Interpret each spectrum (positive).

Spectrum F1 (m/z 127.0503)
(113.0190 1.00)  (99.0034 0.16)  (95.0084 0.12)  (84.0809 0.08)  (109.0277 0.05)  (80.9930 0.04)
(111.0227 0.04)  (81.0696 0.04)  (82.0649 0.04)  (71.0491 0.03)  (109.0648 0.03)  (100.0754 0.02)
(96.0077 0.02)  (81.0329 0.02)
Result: Ion formula probably C5H7N2O2+. This spectrum alone may not be enough to confirm it. Much of the strong signal is not assigned to this ion. The spectrum may be mixed. RT = 379 s Collision energy 32.

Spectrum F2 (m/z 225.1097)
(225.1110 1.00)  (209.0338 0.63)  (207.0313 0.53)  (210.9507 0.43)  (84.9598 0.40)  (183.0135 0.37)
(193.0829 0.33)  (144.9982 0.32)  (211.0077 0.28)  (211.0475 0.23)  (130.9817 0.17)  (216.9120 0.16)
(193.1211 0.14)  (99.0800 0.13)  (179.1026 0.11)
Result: Ion formula probably C10H18NaO4+. This spectrum alone may not be enough to confirm it. The spectrum may be mixed. RT = 384 s Collision energy 32.

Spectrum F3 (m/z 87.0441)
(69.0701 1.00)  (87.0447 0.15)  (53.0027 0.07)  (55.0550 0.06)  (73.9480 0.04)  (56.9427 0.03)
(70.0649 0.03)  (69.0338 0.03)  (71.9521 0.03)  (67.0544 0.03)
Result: Composition C4H7O2+; not identified further. Possibly formed in the source. Much of the strong signal is not assigned to this ion. The spectrum may be mixed. RT = 384 s Collision energy 32.

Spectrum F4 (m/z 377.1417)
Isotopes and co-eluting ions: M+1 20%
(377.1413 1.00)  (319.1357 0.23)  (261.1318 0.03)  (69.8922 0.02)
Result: Ion formula probably C14H26NaO10+. Confidence 0.60. RT = 385 s Collision energy 32.
Peak formulas, by exact mass: 261.1318 C10H22NaO6+ (C4H4O4 lost); 319.1357 C12H24NaO8+ (C2H2O2 lost); 377.1413 precursor

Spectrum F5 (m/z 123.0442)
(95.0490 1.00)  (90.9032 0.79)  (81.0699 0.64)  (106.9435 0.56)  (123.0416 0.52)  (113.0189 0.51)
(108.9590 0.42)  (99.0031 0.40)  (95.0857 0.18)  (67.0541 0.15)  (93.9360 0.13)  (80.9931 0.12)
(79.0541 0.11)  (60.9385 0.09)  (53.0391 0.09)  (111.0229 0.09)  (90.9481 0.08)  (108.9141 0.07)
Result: Ion formula probably C7H7O2+. Possibly formed in the source. The spectrum may be mixed. RT = 391 s Collision energy 32.

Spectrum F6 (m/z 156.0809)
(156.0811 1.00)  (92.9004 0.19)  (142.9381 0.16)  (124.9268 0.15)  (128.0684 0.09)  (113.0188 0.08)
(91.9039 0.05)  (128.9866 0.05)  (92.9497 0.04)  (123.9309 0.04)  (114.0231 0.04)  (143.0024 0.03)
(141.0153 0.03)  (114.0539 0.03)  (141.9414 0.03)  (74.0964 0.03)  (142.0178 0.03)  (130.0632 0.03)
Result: Not annotated. The spectrum may be mixed. RT = 391 s Collision energy 32.

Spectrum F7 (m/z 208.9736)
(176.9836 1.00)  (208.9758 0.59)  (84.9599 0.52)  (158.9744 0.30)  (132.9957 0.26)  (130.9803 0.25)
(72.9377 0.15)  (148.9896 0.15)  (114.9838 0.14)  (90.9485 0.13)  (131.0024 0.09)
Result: Reads as inorganic or metal-containing ion. Confidence 0.80. The spectrum may be mixed. RT = 398 s Collision energy 32.

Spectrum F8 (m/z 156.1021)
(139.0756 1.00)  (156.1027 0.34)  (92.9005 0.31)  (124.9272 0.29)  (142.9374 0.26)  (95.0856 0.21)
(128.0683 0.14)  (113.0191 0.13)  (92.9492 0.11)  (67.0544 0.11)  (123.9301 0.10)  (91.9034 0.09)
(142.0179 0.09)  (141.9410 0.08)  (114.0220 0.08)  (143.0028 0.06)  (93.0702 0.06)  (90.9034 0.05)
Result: Ion formula probably C8H14NO2+. The spectrum may be mixed. RT = 409 s Collision energy 32.

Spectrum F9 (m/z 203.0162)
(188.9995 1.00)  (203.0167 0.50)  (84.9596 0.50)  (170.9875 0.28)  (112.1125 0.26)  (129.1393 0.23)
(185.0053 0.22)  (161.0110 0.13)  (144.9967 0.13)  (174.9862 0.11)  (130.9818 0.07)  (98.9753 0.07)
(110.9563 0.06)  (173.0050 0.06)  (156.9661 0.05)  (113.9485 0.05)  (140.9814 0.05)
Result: Ion formula probably C5H8NaO7+. This spectrum alone may not be enough to confirm it. The spectrum may be mixed. RT = 410 s Collision energy 32.

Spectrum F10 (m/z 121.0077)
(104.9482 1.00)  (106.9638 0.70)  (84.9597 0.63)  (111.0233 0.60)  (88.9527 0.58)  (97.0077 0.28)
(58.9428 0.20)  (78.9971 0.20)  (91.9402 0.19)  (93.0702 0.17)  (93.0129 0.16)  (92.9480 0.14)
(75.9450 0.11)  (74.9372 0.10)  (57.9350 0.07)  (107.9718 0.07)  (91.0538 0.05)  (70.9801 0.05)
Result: Reads as inorganic or metal-containing ion. Confidence 0.80. The spectrum may be mixed. RT = 411 s Collision energy 32.

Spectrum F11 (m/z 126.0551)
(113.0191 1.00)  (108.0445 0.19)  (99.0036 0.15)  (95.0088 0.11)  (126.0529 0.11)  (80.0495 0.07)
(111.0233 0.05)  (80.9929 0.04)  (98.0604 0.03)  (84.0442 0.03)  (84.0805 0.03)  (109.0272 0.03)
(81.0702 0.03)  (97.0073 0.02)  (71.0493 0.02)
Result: Ion formula probably C6H8NO2+. Much of the strong signal is not assigned to this ion. The spectrum may be mixed. RT = 413 s Collision energy 32.

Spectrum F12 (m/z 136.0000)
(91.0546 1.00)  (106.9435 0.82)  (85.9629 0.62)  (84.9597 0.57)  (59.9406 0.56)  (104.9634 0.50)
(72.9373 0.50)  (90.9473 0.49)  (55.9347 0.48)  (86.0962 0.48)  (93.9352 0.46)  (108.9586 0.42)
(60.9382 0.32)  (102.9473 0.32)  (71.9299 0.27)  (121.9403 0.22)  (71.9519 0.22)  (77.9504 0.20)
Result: Reads as inorganic or metal-containing ion. Confidence 0.80. The spectrum may be mixed. RT = 415 s Collision energy 32.

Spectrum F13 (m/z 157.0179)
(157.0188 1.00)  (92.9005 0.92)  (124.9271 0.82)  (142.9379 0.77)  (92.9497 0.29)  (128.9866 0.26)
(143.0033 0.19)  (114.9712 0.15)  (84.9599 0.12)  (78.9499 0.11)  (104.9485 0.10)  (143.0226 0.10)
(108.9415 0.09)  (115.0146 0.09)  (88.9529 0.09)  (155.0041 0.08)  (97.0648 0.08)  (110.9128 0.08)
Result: Reads as inorganic or metal-containing ion. Confidence 0.80. The spectrum may be mixed. RT = 418 s Collision energy 32.

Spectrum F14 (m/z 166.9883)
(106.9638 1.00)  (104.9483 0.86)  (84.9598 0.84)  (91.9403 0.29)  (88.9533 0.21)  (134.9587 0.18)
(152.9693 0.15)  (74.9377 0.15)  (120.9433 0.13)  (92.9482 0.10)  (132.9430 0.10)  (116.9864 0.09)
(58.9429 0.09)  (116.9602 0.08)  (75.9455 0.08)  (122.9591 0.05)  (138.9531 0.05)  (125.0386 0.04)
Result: Reads as inorganic or metal-containing ion. Confidence 0.80. The spectrum may be mixed. RT = 422 s Collision energy 32.

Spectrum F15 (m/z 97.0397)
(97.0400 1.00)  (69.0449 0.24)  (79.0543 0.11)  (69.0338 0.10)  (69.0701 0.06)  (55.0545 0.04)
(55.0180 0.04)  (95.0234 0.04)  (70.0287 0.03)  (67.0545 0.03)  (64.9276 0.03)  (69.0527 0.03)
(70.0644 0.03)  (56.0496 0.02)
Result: Likely formula C4H4N2O ([M+H]+, ion C4H5N2O+). The spectrum may be mixed. RT = 425 s Collision energy 32.

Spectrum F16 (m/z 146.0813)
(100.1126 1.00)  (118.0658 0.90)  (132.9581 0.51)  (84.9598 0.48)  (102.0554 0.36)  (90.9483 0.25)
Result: Ion formula probably C6H12NO3+. The spectrum may be mixed. RT = 425 s Collision energy 32.

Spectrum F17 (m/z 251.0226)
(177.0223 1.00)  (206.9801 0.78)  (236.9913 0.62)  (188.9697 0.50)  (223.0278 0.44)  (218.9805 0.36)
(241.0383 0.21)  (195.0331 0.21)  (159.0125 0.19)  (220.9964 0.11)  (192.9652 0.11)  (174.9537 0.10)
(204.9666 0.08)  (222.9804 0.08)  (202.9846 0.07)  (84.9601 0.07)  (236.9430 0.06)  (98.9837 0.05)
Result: Neutral losses: CO to 223.0278, C2H2O3 to 177.0223. The spectrum may be mixed. RT = 427 s Collision energy 32.

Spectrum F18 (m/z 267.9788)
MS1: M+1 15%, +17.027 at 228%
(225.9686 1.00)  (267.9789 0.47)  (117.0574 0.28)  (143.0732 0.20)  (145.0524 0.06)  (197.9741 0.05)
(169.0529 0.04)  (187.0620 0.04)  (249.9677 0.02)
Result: Neutral losses: C2H2O to 225.9686. Formula candidates: C5H7N3O6PS+ (score 0.18, explains 41%). RT = 430 s Collision energy 32.

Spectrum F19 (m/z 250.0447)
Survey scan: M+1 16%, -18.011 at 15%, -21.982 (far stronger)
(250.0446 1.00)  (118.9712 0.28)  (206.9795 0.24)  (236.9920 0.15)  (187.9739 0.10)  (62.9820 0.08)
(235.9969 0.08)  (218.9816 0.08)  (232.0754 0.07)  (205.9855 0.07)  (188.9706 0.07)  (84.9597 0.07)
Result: Reads as inorganic or metal-containing ion. Confidence 0.65. RT = 434 s Collision energy 32.

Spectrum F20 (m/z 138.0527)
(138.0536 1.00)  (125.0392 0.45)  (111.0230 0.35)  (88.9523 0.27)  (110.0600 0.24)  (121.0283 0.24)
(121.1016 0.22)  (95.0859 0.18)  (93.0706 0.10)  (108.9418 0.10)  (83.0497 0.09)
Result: Low-mass fragments fit 83.0497 C5H7O+. The spectrum may be mixed. RT = 444 s Collision energy 32.

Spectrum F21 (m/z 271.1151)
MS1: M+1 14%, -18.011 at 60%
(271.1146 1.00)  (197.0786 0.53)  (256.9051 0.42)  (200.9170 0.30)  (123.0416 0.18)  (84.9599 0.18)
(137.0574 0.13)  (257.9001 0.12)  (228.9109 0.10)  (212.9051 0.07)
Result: Ion formula probably C11H20NaO6+. This spectrum alone may not be enough to confirm it. RT = 444 s Collision energy 32.

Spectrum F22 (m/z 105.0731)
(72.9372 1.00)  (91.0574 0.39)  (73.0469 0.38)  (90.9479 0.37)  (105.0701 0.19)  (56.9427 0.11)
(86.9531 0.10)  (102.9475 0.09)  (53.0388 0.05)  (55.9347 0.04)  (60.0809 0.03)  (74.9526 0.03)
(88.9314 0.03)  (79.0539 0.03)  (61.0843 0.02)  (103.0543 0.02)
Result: Neutral losses: CH4O to 73.0469. The spectrum may be mixed. RT = 449 s Collision energy 32.

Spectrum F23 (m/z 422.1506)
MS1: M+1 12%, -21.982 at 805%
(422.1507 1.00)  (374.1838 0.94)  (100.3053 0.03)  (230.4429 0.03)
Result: C21H25N3O3S, seen as [M+Na]+; assigned to Quetiapine Sulfoxide, [O-][S+]1c2ccccc2N=C(N2CCN(CCOCCO)CC2)c2ccccc21. Class: Benzothiazepines. Another ion of the same compound would help confirm this. Confidence 0.92. RT = 449 s Collision energy 32.
Peak formulas, by exact mass: 374.1838 C21H25N3NaO2+ (OS lost); 422.1507 precursor

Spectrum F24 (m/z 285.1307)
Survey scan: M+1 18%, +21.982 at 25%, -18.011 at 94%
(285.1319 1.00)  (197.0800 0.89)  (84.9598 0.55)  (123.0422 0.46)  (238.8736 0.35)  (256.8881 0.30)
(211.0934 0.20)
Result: Ion formula probably C12H22NaO6+. This scan alone may not settle the call. Confidence 0.76. RT = 449 s Collision energy 32.
Peak formulas, by exact mass: 123.0422 C5H8NaO2+ (C7H14O4 lost); 197.0800 C10H13O4+ (C2H9NaO2 lost); 211.0934 C9H16NaO4+ (C3H6O2 lost); 285.1319 precursor

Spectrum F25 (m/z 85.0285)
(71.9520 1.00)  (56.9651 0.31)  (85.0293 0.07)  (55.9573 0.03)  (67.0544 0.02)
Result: Composition C4H5O2+; not identified further. Another ion of the same compound would help confirm this. The spectrum may be mixed. RT = 455 s Collision energy 32.

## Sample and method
Organism or sample type: Homo sapiens
Acquired on: Thermo Q Exactive HF-X Orbitrap
Sample: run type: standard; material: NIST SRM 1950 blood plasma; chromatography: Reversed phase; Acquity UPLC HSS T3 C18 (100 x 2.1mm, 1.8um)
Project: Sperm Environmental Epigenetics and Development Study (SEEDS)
